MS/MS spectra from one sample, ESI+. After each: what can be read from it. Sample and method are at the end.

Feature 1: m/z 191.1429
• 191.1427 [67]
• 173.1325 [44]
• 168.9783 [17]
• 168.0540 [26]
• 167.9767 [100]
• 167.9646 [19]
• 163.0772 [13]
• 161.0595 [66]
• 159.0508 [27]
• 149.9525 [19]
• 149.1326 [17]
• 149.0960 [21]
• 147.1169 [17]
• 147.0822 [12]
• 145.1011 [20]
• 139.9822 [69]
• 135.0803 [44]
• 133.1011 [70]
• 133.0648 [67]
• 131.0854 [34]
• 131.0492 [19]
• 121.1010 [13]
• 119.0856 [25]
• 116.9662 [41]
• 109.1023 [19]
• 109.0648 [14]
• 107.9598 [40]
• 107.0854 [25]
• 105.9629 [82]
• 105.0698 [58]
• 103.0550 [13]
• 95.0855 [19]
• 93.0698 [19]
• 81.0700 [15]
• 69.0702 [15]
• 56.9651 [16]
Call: Composition C13H19O+; not identified further. tR 148 s.

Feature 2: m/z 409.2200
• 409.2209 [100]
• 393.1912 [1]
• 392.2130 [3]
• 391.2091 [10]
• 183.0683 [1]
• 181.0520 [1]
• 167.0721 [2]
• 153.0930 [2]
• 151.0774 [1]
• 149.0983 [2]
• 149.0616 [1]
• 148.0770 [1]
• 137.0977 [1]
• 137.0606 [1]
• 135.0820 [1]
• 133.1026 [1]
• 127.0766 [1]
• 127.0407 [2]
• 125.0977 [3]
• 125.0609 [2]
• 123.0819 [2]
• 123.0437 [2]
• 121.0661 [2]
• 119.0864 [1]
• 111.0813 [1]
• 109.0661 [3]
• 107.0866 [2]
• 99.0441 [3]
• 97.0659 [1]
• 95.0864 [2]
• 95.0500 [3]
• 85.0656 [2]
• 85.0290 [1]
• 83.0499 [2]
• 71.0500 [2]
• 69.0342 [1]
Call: Ion C20H34NaO7+, likely [M+Na]+ of C20H34O7; structure open. A better scan would help confirm this. Confidence 0.83. tR 159 s.
Annotated peaks: 409.2209: C20H34NaO7+ (precursor); 393.1912: C19H30NaO7+ (loss of CH4); 391.2091: C20H32NaO6+ (loss of H2O); 137.0606: C8H9O2+; 123.0437: C7H7O2+; 119.0864: C9H11+; 111.0813: C7H11O+; 107.0866: C8H11+; 99.0441: C5H7O2+; 97.0659: C6H9O+; 95.0864: C7H11+; 95.0500: C6H7O+; 85.0656: C5H9O+; 85.0290: C4H5O2+; 83.0499: C5H7O+; 71.0500: C4H7O+; 69.0342: C4H5O+

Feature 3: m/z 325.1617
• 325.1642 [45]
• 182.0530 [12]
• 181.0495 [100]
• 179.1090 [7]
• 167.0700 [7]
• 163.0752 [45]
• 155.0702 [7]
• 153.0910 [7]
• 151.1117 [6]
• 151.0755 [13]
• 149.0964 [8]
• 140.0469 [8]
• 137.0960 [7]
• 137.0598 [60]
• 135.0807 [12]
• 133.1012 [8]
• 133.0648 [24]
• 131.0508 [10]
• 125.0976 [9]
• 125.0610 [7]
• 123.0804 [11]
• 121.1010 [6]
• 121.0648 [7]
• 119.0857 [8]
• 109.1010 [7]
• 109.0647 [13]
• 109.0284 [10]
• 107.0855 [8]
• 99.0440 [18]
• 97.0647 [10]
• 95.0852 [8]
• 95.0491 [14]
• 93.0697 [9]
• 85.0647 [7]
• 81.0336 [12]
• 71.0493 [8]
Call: Ion C15H26NaO6+, likely [M+Na]+ of C15H26O6; structure open. A better scan would help confirm this. Confidence 0.71. tR 149 s.
Annotated peaks: 325.1642: C15H26NaO6+ (precursor); 167.0700: C9H11O3+; 163.0752: C10H11O2+; 155.0702: C8H11O3+; 153.0910: C9H13O2+; 151.1117: C10H15O+; 151.0755: C9H11O2+; 149.0964: C10H13O+; 137.0960: C9H13O+; 137.0598: C8H9O2+; 135.0807: C9H11O+; 133.1012: C10H13+; 133.0648: C9H9O+; 121.0648: C8H9O+; 119.0857: C9H11+; 109.1010: C8H13+; 109.0647: C7H9O+; 109.0284: C6H5O2+; 107.0855: C8H11+; 99.0440: C5H7O2+; 97.0647: C6H9O+; 95.0852: C7H11+; 95.0491: C6H7O+; 93.0697: C7H9+; 85.0647: C5H9O+; 81.0336: C5H5O+; 71.0493: C4H7O+

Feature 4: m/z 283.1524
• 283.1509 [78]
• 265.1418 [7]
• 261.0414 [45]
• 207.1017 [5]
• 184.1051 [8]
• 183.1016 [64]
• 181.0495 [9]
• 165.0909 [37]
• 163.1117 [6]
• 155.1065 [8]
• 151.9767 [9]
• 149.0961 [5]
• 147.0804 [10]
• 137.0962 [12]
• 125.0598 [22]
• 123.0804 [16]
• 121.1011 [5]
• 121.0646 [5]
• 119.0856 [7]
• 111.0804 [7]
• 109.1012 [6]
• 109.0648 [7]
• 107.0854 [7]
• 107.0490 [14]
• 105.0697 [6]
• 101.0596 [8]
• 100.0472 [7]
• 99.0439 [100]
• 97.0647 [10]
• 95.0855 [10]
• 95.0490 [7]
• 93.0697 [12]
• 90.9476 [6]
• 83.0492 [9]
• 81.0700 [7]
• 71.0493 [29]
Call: Neutral losses: C6H10O4 to 137.0962. Low-mass fragments fit 119.0856 C9H11+, 109.1012 C8H13+, 107.0854 C8H11+, 105.0697 C8H9+, 95.0855 C7H11+, 93.0697 C7H9+, 81.0700 C6H9+. tR 159 s.

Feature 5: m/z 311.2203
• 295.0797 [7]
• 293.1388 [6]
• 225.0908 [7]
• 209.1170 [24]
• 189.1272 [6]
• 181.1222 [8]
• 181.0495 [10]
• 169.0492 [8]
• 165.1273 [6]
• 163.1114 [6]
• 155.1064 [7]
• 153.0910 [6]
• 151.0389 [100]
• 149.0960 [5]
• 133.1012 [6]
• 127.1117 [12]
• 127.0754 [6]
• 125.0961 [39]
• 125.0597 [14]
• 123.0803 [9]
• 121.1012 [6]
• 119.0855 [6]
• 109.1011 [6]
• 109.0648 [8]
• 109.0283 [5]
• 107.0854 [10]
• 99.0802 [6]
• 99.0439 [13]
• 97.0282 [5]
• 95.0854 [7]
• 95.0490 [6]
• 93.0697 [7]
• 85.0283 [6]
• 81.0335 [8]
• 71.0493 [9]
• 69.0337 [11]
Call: Ion C18H31O4+, likely [M+H]+ of C18H30O4; structure open. Confidence 0.75. tR 149 s.
Annotated peaks: 209.1170: C12H17O3+; 181.1222: C11H17O2+; 169.0492: C8H9O4+; 165.1273: C11H17O+; 163.1114: C11H15O+; 155.1064: C9H15O2+; 153.0910: C9H13O2+; 151.0389: C8H7O3+; 149.0960: C10H13O+; 133.1012: C10H13+; 127.1117: C8H15O+; 127.0754: C7H11O2+; 125.0597: C7H9O2+; 119.0855: C9H11+; 109.1011: C8H13+; 109.0648: C7H9O+; 109.0283: C6H5O2+; 107.0854: C8H11+; 99.0802: C6H11O+; 99.0439: C5H7O2+; 97.0282: C5H5O2+; 95.0854: C7H11+; 95.0490: C6H7O+; 93.0697: C7H9+; 85.0283: C4H5O2+; 81.0335: C5H5O+; 71.0493: C4H7O+; 69.0337: C4H5O+

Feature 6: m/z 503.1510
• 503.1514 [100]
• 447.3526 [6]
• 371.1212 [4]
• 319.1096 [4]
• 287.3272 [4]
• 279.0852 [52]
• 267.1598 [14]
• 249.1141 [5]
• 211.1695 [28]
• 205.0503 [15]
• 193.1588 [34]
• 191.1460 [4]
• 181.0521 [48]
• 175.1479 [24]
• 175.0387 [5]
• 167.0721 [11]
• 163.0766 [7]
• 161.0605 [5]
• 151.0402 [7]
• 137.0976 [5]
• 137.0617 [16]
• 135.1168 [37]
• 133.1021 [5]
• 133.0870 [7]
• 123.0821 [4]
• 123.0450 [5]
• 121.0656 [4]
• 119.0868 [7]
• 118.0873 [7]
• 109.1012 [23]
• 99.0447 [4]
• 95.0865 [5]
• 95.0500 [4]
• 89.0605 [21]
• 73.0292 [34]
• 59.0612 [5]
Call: Best ion formula, uncertain: C23H28NaO11+. This ion alone may not settle the call. Confidence 0.67. tR 150 s.
Annotated peaks: 503.1514: C23H28NaO11+ (precursor); 267.1598: C15H23O4+; 211.1695: C13H23O2+; 205.0503: C11H9O4+; 193.1588: C13H21O+; 175.1479: C13H19+; 175.0387: C10H7O3+; 161.0605: C10H9O2+; 135.1168: C10H15+; 133.1021: C10H13+; 133.0870: C6H13O3+; 123.0450: C7H7O2+; 121.0656: C8H9O+; 109.1012: C8H13+; 99.0447: C5H7O2+; 95.0865: C7H11+; 95.0500: C6H7O+; 89.0605: C4H9O2+; 73.0292: C3H5O2+

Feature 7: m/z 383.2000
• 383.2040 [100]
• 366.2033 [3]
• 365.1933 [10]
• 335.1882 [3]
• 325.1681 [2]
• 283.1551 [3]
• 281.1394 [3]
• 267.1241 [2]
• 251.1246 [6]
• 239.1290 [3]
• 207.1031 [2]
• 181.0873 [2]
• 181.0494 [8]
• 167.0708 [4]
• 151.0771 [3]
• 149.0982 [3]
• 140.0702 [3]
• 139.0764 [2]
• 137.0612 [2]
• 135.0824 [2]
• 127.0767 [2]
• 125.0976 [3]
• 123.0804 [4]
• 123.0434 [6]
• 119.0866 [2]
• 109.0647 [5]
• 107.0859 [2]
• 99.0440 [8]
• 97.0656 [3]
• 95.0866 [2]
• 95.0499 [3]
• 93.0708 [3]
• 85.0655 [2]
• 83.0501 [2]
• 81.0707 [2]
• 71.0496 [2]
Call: Low-mass fragments fit 139.0764 C8H11O2+, 119.0866 C9H11+, 107.0859 C8H11+, 97.0656 C6H9O+, 95.0866 C7H11+, 95.0499 C6H7O+, 93.0708 C7H9+, 85.0655 C5H9O+, 83.0501 C5H7O+, 81.0707 C6H9+. tR 150 s.

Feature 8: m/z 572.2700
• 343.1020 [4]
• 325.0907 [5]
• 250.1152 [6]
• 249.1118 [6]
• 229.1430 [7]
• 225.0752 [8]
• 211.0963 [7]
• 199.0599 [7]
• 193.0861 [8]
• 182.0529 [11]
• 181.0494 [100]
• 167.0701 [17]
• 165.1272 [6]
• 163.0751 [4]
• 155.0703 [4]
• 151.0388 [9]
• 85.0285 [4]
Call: Ion C27H42NO12+, likely [M+NH4]+ of C27H38O12; structure open. A better scan would help confirm this. Confidence 0.92. tR 151 s.
Annotated peaks: 325.0907: C15H17O8+; 249.1118: C14H17O4+; 229.1430: C12H21O4+; 225.0752: C11H13O5+; 211.0963: C11H15O4+; 199.0599: C9H11O5+; 193.0861: C11H13O3+; 181.0494: C9H9O4+; 167.0701: C9H11O3+; 165.1272: C11H17O+; 163.0751: C10H11O2+; 155.0703: C8H11O3+; 151.0388: C8H7O3+
Chance of each structure for C27H38O12 [M+NH4]+: Ssioriside, COc1cc(CC(CO)C(COC2OCC(O)C(O)C2O)Cc2cc(OC)c(O)c(OC)c2)cc(OC)c1O 0.10; other 0.90

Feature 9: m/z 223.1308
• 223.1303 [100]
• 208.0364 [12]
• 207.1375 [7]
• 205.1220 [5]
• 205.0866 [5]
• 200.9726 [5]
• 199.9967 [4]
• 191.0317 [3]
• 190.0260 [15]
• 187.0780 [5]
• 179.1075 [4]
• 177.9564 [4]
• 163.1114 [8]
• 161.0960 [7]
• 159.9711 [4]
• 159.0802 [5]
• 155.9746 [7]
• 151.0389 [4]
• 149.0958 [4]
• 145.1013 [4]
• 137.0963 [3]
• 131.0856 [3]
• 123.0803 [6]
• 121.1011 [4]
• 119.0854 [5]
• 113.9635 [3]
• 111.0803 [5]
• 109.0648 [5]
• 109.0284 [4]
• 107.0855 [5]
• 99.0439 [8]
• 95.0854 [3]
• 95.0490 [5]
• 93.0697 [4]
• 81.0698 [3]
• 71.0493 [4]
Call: Reads as inorganic or metal-containing ion. A better scan would help confirm this. Confidence 0.78. tR 149 s.

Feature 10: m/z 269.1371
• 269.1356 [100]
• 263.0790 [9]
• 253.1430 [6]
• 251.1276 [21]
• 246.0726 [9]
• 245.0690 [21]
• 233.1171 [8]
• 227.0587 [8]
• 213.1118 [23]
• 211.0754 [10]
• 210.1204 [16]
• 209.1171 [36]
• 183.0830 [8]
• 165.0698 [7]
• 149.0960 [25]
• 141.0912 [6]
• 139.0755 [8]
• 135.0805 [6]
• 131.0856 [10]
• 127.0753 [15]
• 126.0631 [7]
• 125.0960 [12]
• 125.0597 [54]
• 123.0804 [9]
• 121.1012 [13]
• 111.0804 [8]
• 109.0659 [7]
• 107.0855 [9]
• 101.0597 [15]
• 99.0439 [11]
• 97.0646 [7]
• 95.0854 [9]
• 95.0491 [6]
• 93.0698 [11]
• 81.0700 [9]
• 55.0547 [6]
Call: Neutral losses: H2O to 251.1276, 2 H2O to 233.1171, C2H4O2 to 209.1171, C6H10O5 to 107.0855. Ranked ion formulas (unconfirmed): C14H21O5+, score 0.85. Under C14H21O5+: fragment formulas: 251.1276 C14H19O4+, 233.1171 C14H17O3+, 213.1118 C11H17O4+, 209.1171 C12H17O3+, 165.0698 C13H9+, 149.0960 C10H13O+, 141.0912 C8H13O2+, 139.0755 C8H11O2+, 135.0805 C9H11O+, 131.0856 C10H11+, 127.0753 C7H11O2+, 125.0597 C7H9O2+, 111.0804 C7H11O+, 109.0659 C7H9O+, 107.0855 C8H11+, 101.0597 C5H9O2+, 99.0439 C5H7O2+, 97.0646 C6H9O+, 95.0854 C7H11+, 95.0491 C6H7O+, 93.0698 C7H9+, 81.0700 C6H9+, 55.0547 C4H7+. tR 157 s.

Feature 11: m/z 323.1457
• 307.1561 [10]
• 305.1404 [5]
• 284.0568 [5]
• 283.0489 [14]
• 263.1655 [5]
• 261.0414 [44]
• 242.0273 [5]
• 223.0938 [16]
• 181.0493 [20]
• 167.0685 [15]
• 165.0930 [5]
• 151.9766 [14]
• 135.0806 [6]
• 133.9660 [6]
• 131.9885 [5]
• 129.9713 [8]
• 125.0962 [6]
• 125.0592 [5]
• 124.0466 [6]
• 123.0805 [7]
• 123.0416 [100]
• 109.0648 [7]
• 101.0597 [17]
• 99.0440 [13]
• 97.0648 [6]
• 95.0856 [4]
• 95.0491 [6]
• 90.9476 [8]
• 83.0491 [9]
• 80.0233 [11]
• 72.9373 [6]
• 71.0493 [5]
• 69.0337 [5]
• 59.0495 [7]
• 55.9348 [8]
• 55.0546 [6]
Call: Low-mass fragments fit 80.0233 C3H2N3+, 59.0495 C3H7O+, 55.0546 C4H7+. tR 156 s.

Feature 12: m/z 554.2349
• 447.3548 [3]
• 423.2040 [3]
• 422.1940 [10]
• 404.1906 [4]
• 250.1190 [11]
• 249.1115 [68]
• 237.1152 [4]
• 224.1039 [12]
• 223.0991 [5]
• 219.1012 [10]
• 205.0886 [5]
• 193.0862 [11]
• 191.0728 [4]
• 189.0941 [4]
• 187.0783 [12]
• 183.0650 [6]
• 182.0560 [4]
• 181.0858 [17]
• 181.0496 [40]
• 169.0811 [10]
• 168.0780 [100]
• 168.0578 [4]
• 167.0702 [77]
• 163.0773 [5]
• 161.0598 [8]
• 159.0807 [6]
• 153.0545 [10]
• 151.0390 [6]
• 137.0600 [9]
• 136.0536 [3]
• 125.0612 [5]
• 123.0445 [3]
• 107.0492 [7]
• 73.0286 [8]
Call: Neutral losses: C5H8O4 to 422.1940. Low-mass fragments fit 73.0286 C3H5O2+. tR 155 s.

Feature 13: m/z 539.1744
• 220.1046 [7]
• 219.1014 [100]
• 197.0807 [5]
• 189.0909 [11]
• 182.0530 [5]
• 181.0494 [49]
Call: Ion C23H32NaO13+, likely [M+Na]+ of C23H32O13; structure open. A better scan would help confirm this. Confidence 0.79. tR 148 s.
Annotated peaks: 219.1014: C13H15O3+; 197.0807: C10H13O4+; 189.0909: C12H13O2+; 181.0494: C9H9O4+
Chance of each structure for C23H32O13 [M+Na]+: COc1cc(C=CCO)cc(OC)c1OC1OC(COC(=O)CC(C)(O)CC(=O)O)C(O)C(O)C1O 0.23; other 0.77

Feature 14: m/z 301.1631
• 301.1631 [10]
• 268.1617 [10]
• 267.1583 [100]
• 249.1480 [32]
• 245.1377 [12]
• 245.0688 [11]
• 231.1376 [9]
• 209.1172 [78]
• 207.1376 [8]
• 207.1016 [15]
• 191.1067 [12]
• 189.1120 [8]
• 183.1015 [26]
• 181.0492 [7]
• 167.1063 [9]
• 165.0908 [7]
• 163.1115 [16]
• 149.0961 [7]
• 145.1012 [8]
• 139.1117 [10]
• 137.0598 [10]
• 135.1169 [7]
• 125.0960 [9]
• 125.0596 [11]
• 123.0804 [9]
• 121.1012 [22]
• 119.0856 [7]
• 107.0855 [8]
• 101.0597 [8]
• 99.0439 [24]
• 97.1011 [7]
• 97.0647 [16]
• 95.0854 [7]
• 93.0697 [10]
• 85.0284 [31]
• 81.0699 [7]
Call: Composition C15H25O6+; not identified further. Confidence 0.93. tR 158 s.
Annotated peaks: 301.1631: C15H25O6+ (precursor); 245.1377: C12H21O5+ (loss of C3H4O); 209.1172: C12H17O3+ (loss of C3H8O3); 207.1376: C13H19O2+ (loss of C2H6O4); 207.1016: C12H15O3+ (loss of C3H10O3); 191.1067: C12H15O2+; 189.1120: C9H17O4+; 183.1015: C10H15O3+; 167.1063: C10H15O2+; 165.0908: C10H13O2+; 163.1115: C11H15O+; 149.0961: C10H13O+; 145.1012: C11H13+; 139.1117: C9H15O+; 137.0598: C8H9O2+; 135.1169: C10H15+; 125.0596: C7H9O2+; 119.0856: C9H11+; 107.0855: C8H11+; 101.0597: C5H9O2+; 99.0439: C5H7O2+; 97.1011: C7H13+; 97.0647: C6H9O+; 95.0854: C7H11+; 93.0697: C7H9+; 85.0284: C4H5O2+; 81.0699: C6H9+

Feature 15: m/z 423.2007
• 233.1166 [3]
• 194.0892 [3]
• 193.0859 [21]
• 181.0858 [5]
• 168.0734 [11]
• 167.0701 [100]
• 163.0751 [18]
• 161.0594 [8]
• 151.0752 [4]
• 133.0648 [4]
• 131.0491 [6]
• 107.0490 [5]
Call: [M+H]+ of C22H30O8; best candidate, uncertain: 5,5'-Dimethoxysecoisolariciresinol, COc1cc(CC(CO)C(CO)Cc2cc(OC)c(O)c(OC)c2)cc(OC)c1O. Class: Dibenzylbutane lignans. Confidence 0.56. tR 153 s.
Annotated peaks: 193.0859: C11H13O3+; 181.0858: C10H13O3+; 167.0701: C9H11O3+; 163.0751: C10H11O2+; 161.0594: C10H9O2+; 151.0752: C9H11O2+; 131.0491: C9H7O+; 107.0490: C7H7O+
Chance of each structure for C22H30O8 [M+H]+: 5,5'-Dimethoxysecoisolariciresinol, COc1cc(CC(CO)C(CO)Cc2cc(OC)c(O)c(OC)c2)cc(OC)c1O 0.56; COc1cc(CC(O)C(O)CC(O)CCc2cc(OC)c(O)c(OC)c2)ccc1O 0.04; other 0.40

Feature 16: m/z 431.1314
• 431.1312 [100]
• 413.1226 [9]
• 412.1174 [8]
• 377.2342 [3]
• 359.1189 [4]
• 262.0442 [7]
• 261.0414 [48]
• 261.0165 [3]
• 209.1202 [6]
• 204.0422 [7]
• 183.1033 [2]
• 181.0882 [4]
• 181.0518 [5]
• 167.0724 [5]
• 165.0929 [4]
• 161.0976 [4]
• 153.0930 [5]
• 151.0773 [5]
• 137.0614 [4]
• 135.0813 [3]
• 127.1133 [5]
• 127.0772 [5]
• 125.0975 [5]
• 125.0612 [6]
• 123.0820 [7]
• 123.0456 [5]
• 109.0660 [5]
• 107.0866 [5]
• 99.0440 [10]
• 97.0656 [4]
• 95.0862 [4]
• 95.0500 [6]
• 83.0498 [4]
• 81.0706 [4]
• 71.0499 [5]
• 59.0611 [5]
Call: Neutral losses: H2O to 413.1226. Low-mass fragments fit 135.0813 C9H11O+, 107.0866 C8H11+, 97.0656 C6H9O+, 95.0862 C7H11+, 95.0500 C6H7O+, 83.0498 C5H7O+, 81.0706 C6H9+, 71.0499 C4H7O+, 59.0611 C2H7N2+. tR 159 s.

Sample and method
Sample origin: Homo sapiens
MS platform: Q Exactive
Preparation in this study: C18 reversed-phase UHPLC on a Thermo Q Exactive, positive polarity LC-MS/MS acquisition.
Material: feces
Method: C18 RP-UHPLC, positive mode, Q Exactive
Title: ONR HumanStudy
Tags: Sleep
